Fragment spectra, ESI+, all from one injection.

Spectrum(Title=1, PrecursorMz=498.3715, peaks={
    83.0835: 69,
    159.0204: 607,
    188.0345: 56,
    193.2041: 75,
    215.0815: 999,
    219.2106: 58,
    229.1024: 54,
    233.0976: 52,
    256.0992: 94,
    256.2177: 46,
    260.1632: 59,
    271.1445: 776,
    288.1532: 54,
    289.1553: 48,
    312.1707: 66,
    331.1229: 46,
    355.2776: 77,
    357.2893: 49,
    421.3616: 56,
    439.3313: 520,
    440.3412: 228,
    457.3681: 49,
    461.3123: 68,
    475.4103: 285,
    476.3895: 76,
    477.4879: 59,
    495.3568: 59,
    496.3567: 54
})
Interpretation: Tentative formulas, best first: C28H53NO4P+ (74% of fragment height). The first would be C28H52NO4P as [M+H]+. Assuming C28H53NO4P+: peaks explained: 439.3313 C26H48O3P+, 312.1707 C16H27NO3P+, 289.1553 C14H26O4P+, 271.1445 C14H24O3P+, 219.2106 C16H27+, 215.0815 C10H16O3P+, 159.0204 C6H8O3P+. It comes off at 8.8 min.

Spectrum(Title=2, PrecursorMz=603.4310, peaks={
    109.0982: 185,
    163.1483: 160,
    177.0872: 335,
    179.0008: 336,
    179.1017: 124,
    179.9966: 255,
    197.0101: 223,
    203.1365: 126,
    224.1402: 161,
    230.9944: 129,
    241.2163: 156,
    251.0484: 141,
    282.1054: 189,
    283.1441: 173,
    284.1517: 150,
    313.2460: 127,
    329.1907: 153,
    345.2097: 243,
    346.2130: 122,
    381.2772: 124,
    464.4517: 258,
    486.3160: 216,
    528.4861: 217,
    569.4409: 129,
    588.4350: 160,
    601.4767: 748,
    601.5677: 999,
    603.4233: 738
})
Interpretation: Losses from the precursor: H2S to 569.4409. By mass alone: 163.1483 C12H19+. It comes off at 8.9 min.

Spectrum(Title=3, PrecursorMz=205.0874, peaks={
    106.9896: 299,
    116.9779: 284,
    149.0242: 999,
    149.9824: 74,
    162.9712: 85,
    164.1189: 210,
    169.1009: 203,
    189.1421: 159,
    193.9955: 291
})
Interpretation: The ion is C12H13O3+. A better scan would help confirm this. It comes off at 6.2 min.

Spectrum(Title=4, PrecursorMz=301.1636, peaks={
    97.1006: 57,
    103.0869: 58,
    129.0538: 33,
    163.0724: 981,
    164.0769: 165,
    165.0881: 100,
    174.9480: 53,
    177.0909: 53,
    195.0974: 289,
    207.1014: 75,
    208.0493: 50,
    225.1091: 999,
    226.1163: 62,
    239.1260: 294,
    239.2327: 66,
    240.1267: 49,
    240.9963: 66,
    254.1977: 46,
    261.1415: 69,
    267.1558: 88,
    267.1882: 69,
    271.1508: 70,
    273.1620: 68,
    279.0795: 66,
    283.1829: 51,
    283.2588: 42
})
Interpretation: Likely formula C11H20N6O4 ([M+H]+, ion C11H21N6O4+). It comes off at 3.0 min.
Fragment ions: 97.1006 = C7H13+ | 103.0869 = C4H11N2O+ | 163.0724 = C6H7N6+ | 165.0881 = C6H9N6+ | 195.0974 = C7H11N6O+ | 225.1091 = C8H13N6O2+ (loss of C3H8O2) | 239.1260 = C9H15N6O2+ (loss of C2H6O2) | 271.1508 = C10H19N6O3+ (loss of CH2O)
Possible structures (probability): COCNc1nc(N(CO)COC)nc(N(CO)COC)n1 as [M+H-H2O]+, p=18% | COCNc1nc(NC(C)=O)nc(N(COC)COC)n1 as [M+H]+, p=7% | COCN(CO)c1nc(NCO)nc(N(COC)COC)n1 as [M+H-H2O]+, p=6% | COCNc1nc(N(C)COC)nc(N(C=O)COC)n1 as [M+H]+, p=4% | none of these, p=65%

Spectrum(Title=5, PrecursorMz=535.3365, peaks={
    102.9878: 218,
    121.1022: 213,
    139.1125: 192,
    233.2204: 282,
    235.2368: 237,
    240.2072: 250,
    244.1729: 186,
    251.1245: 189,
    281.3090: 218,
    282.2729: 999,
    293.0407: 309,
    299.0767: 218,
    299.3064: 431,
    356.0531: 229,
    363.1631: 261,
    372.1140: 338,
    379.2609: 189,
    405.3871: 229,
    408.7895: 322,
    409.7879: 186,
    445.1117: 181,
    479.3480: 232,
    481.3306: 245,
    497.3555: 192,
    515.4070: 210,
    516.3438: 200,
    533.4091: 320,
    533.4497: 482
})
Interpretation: By mass alone: 139.1125 C9H15O+, 121.1022 C9H13+. It comes off at 8.6 min.

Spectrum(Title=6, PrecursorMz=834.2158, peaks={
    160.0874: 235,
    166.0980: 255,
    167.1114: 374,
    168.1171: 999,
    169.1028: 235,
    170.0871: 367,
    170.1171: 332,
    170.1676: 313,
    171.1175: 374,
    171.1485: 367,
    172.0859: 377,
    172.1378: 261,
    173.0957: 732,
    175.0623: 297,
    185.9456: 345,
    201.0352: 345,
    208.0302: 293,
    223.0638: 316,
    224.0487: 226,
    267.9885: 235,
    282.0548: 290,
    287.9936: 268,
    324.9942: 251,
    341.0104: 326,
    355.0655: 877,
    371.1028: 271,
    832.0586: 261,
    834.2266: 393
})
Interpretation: By mass alone: 171.1175 C13H15+. It comes off at 9.8 min.

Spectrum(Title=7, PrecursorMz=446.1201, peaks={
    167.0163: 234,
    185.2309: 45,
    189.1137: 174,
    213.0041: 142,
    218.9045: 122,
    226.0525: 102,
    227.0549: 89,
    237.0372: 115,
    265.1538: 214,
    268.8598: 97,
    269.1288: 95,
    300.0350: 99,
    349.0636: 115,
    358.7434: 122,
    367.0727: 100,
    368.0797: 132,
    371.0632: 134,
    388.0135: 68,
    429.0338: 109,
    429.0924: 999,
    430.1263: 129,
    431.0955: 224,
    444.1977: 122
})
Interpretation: Losses from the precursor: NH3 to 429.0924. Tentative formulas, best first: C21H24N3O4S2+ (79% of fragment height). The first would be C21H23N3O4S2 as [M+H]+. Assuming C21H24N3O4S2+: fragments: 429.0924 C21H21N2O4S2+, 367.0727 C19H15N2O4S+, 349.0636 C19H13N2O3S+, 300.0350 C12H14NO4S2+, 269.1288 C16H17N2O2+, 227.0549 C11H15OS2+, 226.0525 C10H12NO3S+, 213.0041 C9H9O2S2+, 167.0163 C8H7O2S+. It comes off at 4.3 min.

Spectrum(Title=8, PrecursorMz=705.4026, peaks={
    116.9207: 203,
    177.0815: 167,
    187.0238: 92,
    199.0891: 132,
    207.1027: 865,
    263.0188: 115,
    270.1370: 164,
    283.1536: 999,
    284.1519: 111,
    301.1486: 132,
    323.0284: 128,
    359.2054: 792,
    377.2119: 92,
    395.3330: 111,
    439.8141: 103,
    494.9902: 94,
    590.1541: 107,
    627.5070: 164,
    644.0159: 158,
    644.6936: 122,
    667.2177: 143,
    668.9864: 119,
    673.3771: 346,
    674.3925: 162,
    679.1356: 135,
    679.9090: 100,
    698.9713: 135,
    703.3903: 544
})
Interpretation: Ion formula probably C43H53N4O5+. It comes off at 5.3 min.
Fragment ions: 207.1027 = C12H15O3+ | 270.1370 = C16H18N2O2+• | 284.1519 = C17H20N2O2+• | 301.1486 = C12H21N4O5+ | 359.2054 = C19H27N4O3+ | 377.2119 = C25H29O3+ | 395.3330 = C28H43O+ | 673.3771 = C42H49N4O4+ (loss of CH4O)

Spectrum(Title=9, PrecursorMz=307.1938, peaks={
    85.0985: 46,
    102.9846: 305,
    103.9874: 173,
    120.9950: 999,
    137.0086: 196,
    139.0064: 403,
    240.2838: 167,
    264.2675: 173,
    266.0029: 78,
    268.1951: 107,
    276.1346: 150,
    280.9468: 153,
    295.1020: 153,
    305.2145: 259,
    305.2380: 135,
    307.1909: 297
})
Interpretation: Ion formula probably C15H31O4S+. It comes off at 6.6 min.
Fragment ions: 102.9846 = C3H3O2S+ | 120.9950 = C3H5O3S+ | 139.0064 = C3H7O4S+ | 307.1909 = C15H31O4S+ precursor
Possible structures for C15H30O4S [M+H]+ (probability): 3-dodecylsulfonylpropanoic acid, CCCCCCCCCCCCS(=O)(=O)CCC(=O)O, p=17% | none of these, p=83%

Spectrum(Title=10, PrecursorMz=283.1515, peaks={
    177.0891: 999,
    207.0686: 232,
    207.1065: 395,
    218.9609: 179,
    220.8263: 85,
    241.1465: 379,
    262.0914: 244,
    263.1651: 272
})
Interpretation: Ion formula probably C11H19N6O3+. Possibly formed in the source. Much of the strong signal is not assigned to this ion. It comes off at 3.5 min.

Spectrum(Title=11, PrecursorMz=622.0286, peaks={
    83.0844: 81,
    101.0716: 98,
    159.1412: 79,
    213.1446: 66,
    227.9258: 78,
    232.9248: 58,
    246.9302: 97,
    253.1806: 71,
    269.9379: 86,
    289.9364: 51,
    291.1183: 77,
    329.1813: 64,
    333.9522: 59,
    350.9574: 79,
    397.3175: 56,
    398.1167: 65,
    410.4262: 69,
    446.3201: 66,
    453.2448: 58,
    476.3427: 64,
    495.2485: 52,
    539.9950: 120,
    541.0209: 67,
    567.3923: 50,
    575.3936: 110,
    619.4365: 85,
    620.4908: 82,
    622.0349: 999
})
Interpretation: By mass alone: 101.0716 C4H9N2O+, 83.0844 C6H11+. It comes off at 9.3 min.

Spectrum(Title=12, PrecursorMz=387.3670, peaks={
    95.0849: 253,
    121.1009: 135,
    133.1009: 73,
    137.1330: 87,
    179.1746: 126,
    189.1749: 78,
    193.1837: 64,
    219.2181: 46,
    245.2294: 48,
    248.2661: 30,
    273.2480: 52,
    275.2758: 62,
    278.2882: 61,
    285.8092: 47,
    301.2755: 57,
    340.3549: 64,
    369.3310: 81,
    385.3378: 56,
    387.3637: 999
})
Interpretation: By mass alone: 137.1330 C10H17+, 133.1009 C10H13+, 121.1009 C9H13+, 95.0849 C7H11+. It comes off at 9.1 min.

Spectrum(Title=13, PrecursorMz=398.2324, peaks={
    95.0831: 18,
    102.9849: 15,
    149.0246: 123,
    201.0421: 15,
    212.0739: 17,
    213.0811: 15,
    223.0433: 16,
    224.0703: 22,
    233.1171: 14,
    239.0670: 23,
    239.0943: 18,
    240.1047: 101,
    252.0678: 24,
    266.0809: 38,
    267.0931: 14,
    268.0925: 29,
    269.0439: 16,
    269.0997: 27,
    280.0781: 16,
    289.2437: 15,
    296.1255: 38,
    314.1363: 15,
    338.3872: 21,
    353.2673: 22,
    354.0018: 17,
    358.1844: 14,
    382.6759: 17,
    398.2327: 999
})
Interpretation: The ion is C24H32NO4+. It comes off at 7.0 min.

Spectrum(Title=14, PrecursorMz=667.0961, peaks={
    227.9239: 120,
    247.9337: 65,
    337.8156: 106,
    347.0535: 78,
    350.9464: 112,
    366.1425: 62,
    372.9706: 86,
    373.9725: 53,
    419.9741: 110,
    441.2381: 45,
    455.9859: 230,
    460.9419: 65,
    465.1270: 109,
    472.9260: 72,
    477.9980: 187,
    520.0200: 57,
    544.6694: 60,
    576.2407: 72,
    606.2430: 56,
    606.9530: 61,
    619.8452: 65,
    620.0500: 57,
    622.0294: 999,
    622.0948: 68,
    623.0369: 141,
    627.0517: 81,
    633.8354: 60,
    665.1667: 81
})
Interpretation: No confident match or formula. It comes off at 2.9 min.

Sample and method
Organism: Homo sapiens
Instrument: maXis
Study design: Saliva from children with severe dental caries and caries-free children was profiled by untargeted LC-MS/MS to check whether small-molecule profiles differ with oral health status. The results were compared with biosynthetic gene clusters predicted from oral metagenomes.
Preparation in this study: Saliva extracted with methanol-water (4:1); reverse-phase C18 LC-MS/MS, positive electrospray ionisation, maXis QTOF; features processed with MZmine2 and GNPS.
Extract: methanol-water (4:1)
Method: C18 reverse phase, ESI positive, maXis
Material: saliva
Dentition stage: Mixed
Clinical group: healthy, caries free
Title: Children Saliva
Keywords: Saliva Childhood Caries Health
